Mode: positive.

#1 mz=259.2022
	55.0186   0.32 = C3H3O+
	56.0502   0.09 = C3H6N+
	67.0550   0.14 = C5H7+
	69.0706   0.12 = C5H9+
	71.0498   0.18 = C4H7O+
	79.0547   0.09 = C6H7+
	81.0704   0.12 = C6H9+
	83.0133   0.21 = C4H3O2+
	84.0814   0.12 = C5H10N+
	86.0969   0.12 = C5H12N+
	93.0703   0.12 = C7H9+
	95.0858   0.28 = C7H11+
	141.0912   0.29 = C8H13O2+
	169.0861   0.24
	196.1695   1.00 = C12H22NO+ (CH5NO2 lost)
	213.1956   0.34
	214.1805   0.20 = C12H24NO2+ (CH3NO lost)
	259.2005   0.39 = precursor
Tentative composition C13H27N2O3+. (p = 0.72). Observed at 2.3 min.

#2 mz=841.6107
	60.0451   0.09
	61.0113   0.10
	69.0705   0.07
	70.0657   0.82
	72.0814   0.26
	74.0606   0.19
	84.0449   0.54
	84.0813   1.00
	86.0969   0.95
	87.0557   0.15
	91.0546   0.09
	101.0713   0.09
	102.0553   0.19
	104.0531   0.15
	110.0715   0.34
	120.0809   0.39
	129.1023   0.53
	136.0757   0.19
Small ions: 120.0809 C8H10N+, 110.0715 C5H8N3+, 102.0553 C4H8NO2+, 101.0713 C4H9N2O+, 91.0546 C7H7+, 87.0557 C3H7N2O+, 86.0969 C5H12N+, 84.0813 C5H10N+, 84.0449 C4H6NO+, 74.0606 C3H8NO+, 72.0814 C4H10N+, 70.0657 C4H8N+, 69.0705 C5H9+, 60.0451 C2H6NO+. Commonly read as 120.0809 (phenylalanine immonium), 110.0715 (histidine immonium), 86.0969 (leucine or isoleucine immonium), though other structures fit. No confident formula. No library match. Observed at 2.4 min.

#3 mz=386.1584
	55.0550   0.14 = C4H7+
	62.0608   0.25 = C2H8NO+
	70.0658   0.21 = C4H8N+
	72.0814   0.11 = C4H10N+
	83.0860   0.10 = C6H11+
	84.0813   0.12 = C5H10N+
	86.0969   0.21 = C5H12N+
	97.1016   0.24 = C7H13+
	107.0858   0.09 = C8H11+
	125.0963   0.25 = C8H13O+
	153.0909   0.10 = C9H13O2+
	189.1121   0.18 = C9H17O4+
	227.1277   0.39 = C12H19O4+
	245.1381   1.00 = C12H21O5+
	307.0940   0.13 = C12H20O7P+ (C2H9NO2 lost)
	325.1042   0.25 = C12H22O8P+ (C2H7NO lost)
	368.1463   0.13 = C14H27NO8P+ (H2O lost)
	386.1568   0.17 = precursor
Tentatively the lipid LPE 9:1;O2 (C14H28NO9P, [M+H]+). (p = 0.67). Observed at 2.2 min.

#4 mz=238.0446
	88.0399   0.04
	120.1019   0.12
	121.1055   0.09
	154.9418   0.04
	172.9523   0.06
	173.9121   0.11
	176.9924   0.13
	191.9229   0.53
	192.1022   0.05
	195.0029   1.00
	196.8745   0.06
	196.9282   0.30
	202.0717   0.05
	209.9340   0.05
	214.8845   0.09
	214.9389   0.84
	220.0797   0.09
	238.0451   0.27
[M+Na]+ of C5H14NO6P, probably glycerol-3-phosphoethanolamine, NCCOP(=O)(O)OCC(O)CO. Much of the strong signal is not assigned to this ion. Observed at 0.5 min.

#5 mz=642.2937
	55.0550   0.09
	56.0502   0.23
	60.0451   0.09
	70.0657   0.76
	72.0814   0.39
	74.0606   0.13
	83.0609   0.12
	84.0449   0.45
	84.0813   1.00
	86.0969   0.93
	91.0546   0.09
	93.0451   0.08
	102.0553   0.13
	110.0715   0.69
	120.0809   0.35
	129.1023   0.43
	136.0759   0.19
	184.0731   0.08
Small ions: 120.0809 C8H10N+, 110.0715 C5H8N3+, 102.0553 C4H8NO2+, 93.0451 C5H5N2+, 91.0546 C7H7+, 86.0969 C5H12N+, 84.0813 C5H10N+, 84.0449 C4H6NO+, 83.0609 C4H7N2+, 74.0606 C3H8NO+, 72.0814 C4H10N+, 70.0657 C4H8N+, 60.0451 C2H6NO+, 56.0502 C3H6N+, 55.0550 C4H7+. Commonly read as 120.0809 (phenylalanine immonium), 110.0715 (histidine immonium), 84.0813 (lysine or pipecolate immonium), though other structures fit. No confident formula. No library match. Observed at 2.4 min.

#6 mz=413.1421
	56.0502   0.07 = C3H6N+
	60.0452   0.05 = C2H6NO+
	70.0658   0.54 = C4H8N+
	72.0814   0.15 = C4H10N+
	74.0608   0.05 = C3H8NO+
	84.0449   0.16 = C4H6NO+
	84.0813   0.33 = C5H10N+
	86.0969   0.16 = C5H12N+
	102.0554   0.05 = C4H8NO2+
	104.1073   0.04
	110.0714   0.16 = C5H8N3+
	112.0872   0.04
	120.0656   0.07 = C4H10NO3+ (piece *NC(C(=O)O)C(C)O)
	120.0810   0.05 = C8H10N+
	129.1024   0.17 = C6H13N2O+
	136.0619   1.00 = C5H6N5+ protonated adenine
	162.0410   0.54
	281.0989   0.62
[M+H]+ of C15H20N6O8, probably N6-Threonylcarbamoyladenosine, CC(O)C(NC(=O)Nc1ncnc2c1ncn2C1OC(CO)C(O)C1O)C(=O)O. Likely class: Purine nucleosides. (p = 0.72). Observed at 2.1 min.
Structure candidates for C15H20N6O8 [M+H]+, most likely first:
N6-Threonylcarbamoyladenosine, CC(O)C(NC(=O)Nc1ncnc2c1ncn2C1OC(CO)C(O)C1O)C(=O)O 72%
CC(O)C(NC(=O)Nc1ncnc2nc[nH]c12)C(=O)OC1OC(CO)C(O)C1O 3%
something else 25%

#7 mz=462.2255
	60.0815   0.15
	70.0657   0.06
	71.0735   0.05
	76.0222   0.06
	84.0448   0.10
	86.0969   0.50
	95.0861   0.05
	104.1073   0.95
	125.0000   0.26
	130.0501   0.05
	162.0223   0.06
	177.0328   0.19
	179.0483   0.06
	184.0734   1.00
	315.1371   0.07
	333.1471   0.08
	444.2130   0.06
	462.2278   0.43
Small ions: 104.1073 C5H14NO+, 95.0861 C7H11+, 86.0969 C5H12N+, 84.0448 C4H6NO+, 70.0657 C4H8N+, 60.0815 C3H10N+. Commonly read as 104.1073 (choline), though other structures fit. Tentative formulas, best first: C20H36N3O7S+ 0.37. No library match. Observed at 2.4 min.

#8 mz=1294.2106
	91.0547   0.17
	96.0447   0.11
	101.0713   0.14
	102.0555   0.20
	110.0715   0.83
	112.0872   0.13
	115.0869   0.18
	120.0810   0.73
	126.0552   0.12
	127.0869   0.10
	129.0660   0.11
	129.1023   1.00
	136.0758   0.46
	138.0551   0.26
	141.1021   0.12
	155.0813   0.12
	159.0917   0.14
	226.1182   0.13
Small ions: 159.0917 C10H11N2+, 129.0660 C5H9N2O2+, 127.0869 C6H11N2O+, 126.0552 C6H8NO2+, 120.0810 C8H10N+, 115.0869 C5H11N2O+, 112.0872 C5H10N3+, 110.0715 C5H8N3+, 102.0555 C4H8NO2+, 101.0713 C4H9N2O+, 96.0447 C5H6NO+, 91.0547 C7H7+. Commonly read as 120.0810 (phenylalanine immonium), 110.0715 (histidine immonium), 91.0547 (benzyl or tropylium), though other structures fit. No confident formula. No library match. Observed at 2.4 min.

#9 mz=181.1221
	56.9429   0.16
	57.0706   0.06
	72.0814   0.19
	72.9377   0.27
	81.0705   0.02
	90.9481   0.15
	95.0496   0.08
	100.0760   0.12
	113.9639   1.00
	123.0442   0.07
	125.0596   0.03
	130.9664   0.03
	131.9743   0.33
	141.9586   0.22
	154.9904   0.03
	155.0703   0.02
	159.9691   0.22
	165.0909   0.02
Tentative composition C11H17O2+. This spectrum alone may not be enough to confirm it. Much of the strong signal is not assigned to this ion. Observed at 1.5 min.

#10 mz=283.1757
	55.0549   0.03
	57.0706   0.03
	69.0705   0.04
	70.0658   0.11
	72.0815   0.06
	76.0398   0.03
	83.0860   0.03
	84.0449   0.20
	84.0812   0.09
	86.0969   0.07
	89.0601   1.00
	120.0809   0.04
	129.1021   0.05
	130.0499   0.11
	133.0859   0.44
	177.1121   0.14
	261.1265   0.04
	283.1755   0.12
Tentative formulas, best first: C13H23N4O3+ 0.68. If right, neutral C13H22N4O3, [M+H]+. Assuming C13H23N4O3+: peaks explained: 130.0499 C5H8NO3+, 129.1021 C6H13N2O+, 86.0969 C5H12N+, 84.0812 C5H10N+, 84.0449 C4H6NO+, 72.0815 C4H10N+, 70.0658 C4H8N+. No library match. Observed at 2.1 min.

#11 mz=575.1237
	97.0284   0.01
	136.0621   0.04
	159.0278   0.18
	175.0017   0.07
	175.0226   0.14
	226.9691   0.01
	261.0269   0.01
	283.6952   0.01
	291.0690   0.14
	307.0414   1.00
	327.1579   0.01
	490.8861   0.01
No confident formula. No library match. Observed at 0.4 min.

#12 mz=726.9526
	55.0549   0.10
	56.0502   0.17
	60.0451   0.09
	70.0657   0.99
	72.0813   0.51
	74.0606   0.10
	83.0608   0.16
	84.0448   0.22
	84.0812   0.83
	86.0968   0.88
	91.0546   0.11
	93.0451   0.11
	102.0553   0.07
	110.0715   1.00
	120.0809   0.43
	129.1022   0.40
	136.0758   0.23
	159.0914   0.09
Small ions: 159.0914 C10H11N2+, 120.0809 C8H10N+, 110.0715 C5H8N3+, 102.0553 C4H8NO2+, 93.0451 C5H5N2+, 91.0546 C7H7+, 86.0968 C5H12N+, 84.0812 C5H10N+, 84.0448 C4H6NO+, 83.0608 C4H7N2+, 74.0606 C3H8NO+, 72.0813 C4H10N+, 70.0657 C4H8N+, 60.0451 C2H6NO+, 56.0502 C3H6N+, 55.0549 C4H7+. Commonly read as 120.0809 (phenylalanine immonium), 110.0715 (histidine immonium), 86.0968 (leucine or isoleucine immonium), though other structures fit. No confident formula. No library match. Observed at 2.4 min.

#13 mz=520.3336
	56.0502   0.18
	60.0451   0.10
	70.0657   1.00
	72.0814   0.42
	74.0605   0.15
	84.0449   0.29
	84.0812   0.90
	86.0969   0.82
	89.0601   0.65 = C4H9O2+
	102.0554   0.14
	110.0715   0.32
	120.0810   0.22
	129.1024   0.44
	130.0500   0.09
	133.0861   0.47 = C6H13O3+
	177.1120   0.16 = C8H17O4+
	184.0734   0.16 = C9H12O4+•
	503.3069   0.18 = C22H47O12+ (NH3 lost)
Tentative composition C22H50NO12+. A better scan would help confirm this. (p = 0.80). Observed at 2.3 min.

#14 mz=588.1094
	86.1091   0.01
	97.0287   0.11 = C5H5O2+
	136.0618   1.00
	137.0459   0.02
	161.8250   0.02
	198.8216   0.01
	216.7878   0.01
	232.0829   0.04
	348.0709   0.04
	428.0357   0.16
	472.0098   0.02
	476.0910   0.02
	506.2079   0.01
	524.0562   0.04
	536.8845   0.02
[M+H]+ of C17H27N5O14P2; probably CCOC1OC(COP(=O)(O)OP(=O)(O)OCC2OC(n3cnc4c(N)ncnc43)C(O)C2O)C(O)C1O or a near isomer. Likely class: Purine nucleotides. (p = 0.70). Observed at 0.8 min.
Structure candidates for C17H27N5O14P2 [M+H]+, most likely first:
CCOC1OC(COP(=O)(O)OP(=O)(O)OCC2OC(n3cnc4c(N)ncnc43)C(O)C2O)C(O)C1O 70%
something else 30%

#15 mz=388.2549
	70.0657   0.18
	72.0813   0.08
	84.0449   0.04
	84.0813   0.15
	86.0969   0.20
	87.0446   0.04
	89.0601   1.00 = C4H9O2+ (piece *CCOCCO)
	110.0714   0.06
	116.0708   0.02
	120.0810   0.05
	129.1024   0.08
	133.0860   0.60 = C6H13O3+ (piece *CCOCCOCCO)
	177.1122   0.26 = C8H17O4+ (piece *CCOCCOCCOCCO)
	221.1386   0.05
	239.1491   0.02
	283.1750   0.05 = C12H27O7+ (piece *OCCOCCOCCOCCOCCOCCO)
	327.2013   0.04 = C14H31O8+ (piece *OCCOCCOCCOCCOCCOCCOCCO)
	371.2270   0.54 = C16H35O9+ (NH3 lost)
[M+NH4]+ of C16H34O9, probably Octaethylene glycol, OCCOCCOCCOCCOCCOCCOCCOCCO. Likely class: Organooxygen compounds. (p = 0.88). Observed at 2.2 min.
Structure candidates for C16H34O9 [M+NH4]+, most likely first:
Octaethylene glycol, OCCOCCOCCOCCOCCOCCOCCOCCO 88%
something else 12%

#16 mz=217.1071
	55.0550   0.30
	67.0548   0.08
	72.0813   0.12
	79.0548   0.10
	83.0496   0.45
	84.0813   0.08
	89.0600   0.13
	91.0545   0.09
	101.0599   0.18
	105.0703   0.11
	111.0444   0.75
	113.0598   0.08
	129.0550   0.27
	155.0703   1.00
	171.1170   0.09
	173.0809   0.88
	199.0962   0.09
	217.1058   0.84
Losses from the precursor: C6H10O5 to 55.0550. Small ions: 129.0550 C6H9O3+, 111.0444 C6H7O2+, 101.0599 C5H9O2+, 89.0600 C4H9O2+, 84.0813 C5H10N+, 83.0496 C5H7O+, 79.0548 C6H7+, 72.0813 C4H10N+, 67.0548 C5H7+, 55.0550 C4H7+. No confident formula. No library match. Observed at 2.4 min.

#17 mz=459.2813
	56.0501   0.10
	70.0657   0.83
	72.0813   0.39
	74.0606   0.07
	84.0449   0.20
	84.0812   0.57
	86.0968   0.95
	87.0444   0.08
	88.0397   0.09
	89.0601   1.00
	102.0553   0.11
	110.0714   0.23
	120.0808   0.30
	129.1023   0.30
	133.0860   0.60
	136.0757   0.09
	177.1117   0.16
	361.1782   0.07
Small ions: 120.0808 C8H10N+, 110.0714 C5H8N3+, 102.0553 C4H8NO2+, 89.0601 C4H9O2+, 88.0397 C3H6NO2+, 87.0444 C4H7O2+, 86.0968 C5H12N+, 84.0812 C5H10N+, 84.0449 C4H6NO+, 74.0606 C3H8NO+, 72.0813 C4H10N+, 70.0657 C4H8N+, 56.0501 C3H6N+. Commonly read as 120.0808 (phenylalanine immonium), 110.0714 (histidine immonium), 89.0601 (polyethylene glycol unit), though other structures fit. No confident formula. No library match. Observed at 2.3 min.

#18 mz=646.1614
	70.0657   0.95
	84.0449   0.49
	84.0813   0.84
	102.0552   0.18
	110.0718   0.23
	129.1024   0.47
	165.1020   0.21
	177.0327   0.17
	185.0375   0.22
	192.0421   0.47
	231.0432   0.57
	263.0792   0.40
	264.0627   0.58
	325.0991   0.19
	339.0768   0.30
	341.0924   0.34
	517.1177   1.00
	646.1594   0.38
Small ions: 102.0552 C4H8NO2+, 84.0813 C5H10N+, 84.0449 C4H6NO+, 70.0657 C4H8N+. Commonly read as 84.0813 (lysine or pipecolate immonium), 84.0449 (glutamate or glutamine fragment), 70.0657 (proline immonium), though other structures fit. No confident formula. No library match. Observed at 2.1 min.

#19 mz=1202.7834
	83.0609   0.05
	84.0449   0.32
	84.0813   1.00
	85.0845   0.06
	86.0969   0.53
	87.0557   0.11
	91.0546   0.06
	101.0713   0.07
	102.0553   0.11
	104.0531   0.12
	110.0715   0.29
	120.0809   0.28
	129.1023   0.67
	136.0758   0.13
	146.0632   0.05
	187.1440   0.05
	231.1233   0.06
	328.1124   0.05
Small ions: 120.0809 C8H10N+, 110.0715 C5H8N3+, 102.0553 C4H8NO2+, 101.0713 C4H9N2O+, 91.0546 C7H7+, 87.0557 C3H7N2O+, 86.0969 C5H12N+, 84.0813 C5H10N+, 84.0449 C4H6NO+, 83.0609 C4H7N2+. Commonly read as 120.0809 (phenylalanine immonium), 110.0715 (histidine immonium), 86.0969 (leucine or isoleucine immonium), though other structures fit. No confident formula. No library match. Observed at 2.3 min.

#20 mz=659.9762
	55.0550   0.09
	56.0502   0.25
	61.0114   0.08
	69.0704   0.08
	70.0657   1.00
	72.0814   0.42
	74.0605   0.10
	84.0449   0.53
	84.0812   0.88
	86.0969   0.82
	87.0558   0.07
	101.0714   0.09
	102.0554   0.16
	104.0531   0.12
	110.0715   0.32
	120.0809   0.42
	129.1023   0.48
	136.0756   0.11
Small ions: 120.0809 C8H10N+, 110.0715 C5H8N3+, 102.0554 C4H8NO2+, 101.0714 C4H9N2O+, 87.0558 C3H7N2O+, 86.0969 C5H12N+, 84.0812 C5H10N+, 84.0449 C4H6NO+, 74.0605 C3H8NO+, 72.0814 C4H10N+, 70.0657 C4H8N+, 69.0704 C5H9+, 56.0502 C3H6N+, 55.0550 C4H7+. Commonly read as 120.0809 (phenylalanine immonium), 110.0715 (histidine immonium), 86.0969 (leucine or isoleucine immonium), though other structures fit. No confident formula. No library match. Observed at 2.4 min.

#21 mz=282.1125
	179.0853   0.04
	205.0883   0.01
	206.0963   0.39 = C15H12N+ (C2H4O3 lost)
	207.0805   0.02
	234.0910   0.18 = C16H12NO+ (CH4O2 lost)
	235.0748   0.03
	264.1015   1.00 = C17H14NO2+ (H2O lost)
	264.1597   0.01
	265.0857   0.02
	282.1126   0.01 = precursor
[M+H]+ of C17H15NO3, probably Noroliveroline, OC1c2ccccc2-c2c3c(cc4c2C1NCC4)OCO3. (p = 0.73). Observed at 2.3 min.
Structure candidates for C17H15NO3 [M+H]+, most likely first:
Noroliveroline, OC1c2ccccc2-c2c3c(cc4c2C1NCC4)OCO3 73%
something else 27%

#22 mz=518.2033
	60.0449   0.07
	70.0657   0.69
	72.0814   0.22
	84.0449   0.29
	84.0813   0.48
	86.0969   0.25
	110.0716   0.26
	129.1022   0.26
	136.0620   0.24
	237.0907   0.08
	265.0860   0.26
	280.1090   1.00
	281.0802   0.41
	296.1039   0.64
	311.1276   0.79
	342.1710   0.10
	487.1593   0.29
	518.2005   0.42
Small ions: 110.0716 C5H8N3+, 86.0969 C5H12N+, 84.0813 C5H10N+, 84.0449 C4H6NO+, 72.0814 C4H10N+, 70.0657 C4H8N+, 60.0449 C2H6NO+. Commonly read as 110.0716 (histidine immonium), 86.0969 (leucine or isoleucine immonium), 84.0813 (lysine or pipecolate immonium), though other structures fit. No confident formula. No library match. Observed at 2.1 min.

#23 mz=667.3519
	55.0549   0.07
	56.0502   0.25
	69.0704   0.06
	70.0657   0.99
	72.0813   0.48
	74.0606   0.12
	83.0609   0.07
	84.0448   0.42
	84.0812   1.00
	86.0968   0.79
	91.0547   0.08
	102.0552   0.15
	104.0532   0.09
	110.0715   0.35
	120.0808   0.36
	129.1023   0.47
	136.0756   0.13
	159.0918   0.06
Small ions: 159.0918 C10H11N2+, 120.0808 C8H10N+, 110.0715 C5H8N3+, 102.0552 C4H8NO2+, 91.0547 C7H7+, 86.0968 C5H12N+, 84.0812 C5H10N+, 84.0448 C4H6NO+, 83.0609 C4H7N2+, 74.0606 C3H8NO+, 72.0813 C4H10N+, 70.0657 C4H8N+, 69.0704 C5H9+, 56.0502 C3H6N+, 55.0549 C4H7+. Commonly read as 120.0808 (phenylalanine immonium), 110.0715 (histidine immonium), 84.0812 (lysine or pipecolate immonium), though other structures fit. No confident formula. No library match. Observed at 2.3 min.

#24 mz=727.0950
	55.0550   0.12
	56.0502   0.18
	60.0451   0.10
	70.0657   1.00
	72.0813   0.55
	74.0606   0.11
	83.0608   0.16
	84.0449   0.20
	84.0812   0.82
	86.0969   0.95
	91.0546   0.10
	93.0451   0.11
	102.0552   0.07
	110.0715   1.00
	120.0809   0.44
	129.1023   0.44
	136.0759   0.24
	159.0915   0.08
Small ions: 159.0915 C10H11N2+, 120.0809 C8H10N+, 110.0715 C5H8N3+, 102.0552 C4H8NO2+, 93.0451 C5H5N2+, 91.0546 C7H7+, 86.0969 C5H12N+, 84.0812 C5H10N+, 84.0449 C4H6NO+, 83.0608 C4H7N2+, 74.0606 C3H8NO+, 72.0813 C4H10N+, 70.0657 C4H8N+, 60.0451 C2H6NO+, 56.0502 C3H6N+, 55.0550 C4H7+. Commonly read as 120.0809 (phenylalanine immonium), 110.0715 (histidine immonium), 86.0969 (leucine or isoleucine immonium), though other structures fit. No confident formula. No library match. Observed at 2.4 min.

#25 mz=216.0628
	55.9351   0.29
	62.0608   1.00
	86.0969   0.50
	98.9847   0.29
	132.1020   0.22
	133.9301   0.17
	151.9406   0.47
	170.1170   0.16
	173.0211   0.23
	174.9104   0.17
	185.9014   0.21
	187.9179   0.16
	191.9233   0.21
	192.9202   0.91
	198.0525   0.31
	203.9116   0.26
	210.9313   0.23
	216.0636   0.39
[M+H]+ of C5H14NO6P, probably glycerol-3-phosphoethanolamine, NCCOP(=O)(O)OCC(O)CO. Observed at 0.7 min.

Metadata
Species: Golden Syrian hamster
Mass spectrometer: Q Exactive Plus
Preparation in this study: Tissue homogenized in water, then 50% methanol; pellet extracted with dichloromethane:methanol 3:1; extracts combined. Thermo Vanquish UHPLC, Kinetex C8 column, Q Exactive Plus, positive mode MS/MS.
This injection: method: C8 column, positive mode, Q Exactive Plus; material: liver; treatment: no antibiotics; health: infected with Leishmania donovani
Study: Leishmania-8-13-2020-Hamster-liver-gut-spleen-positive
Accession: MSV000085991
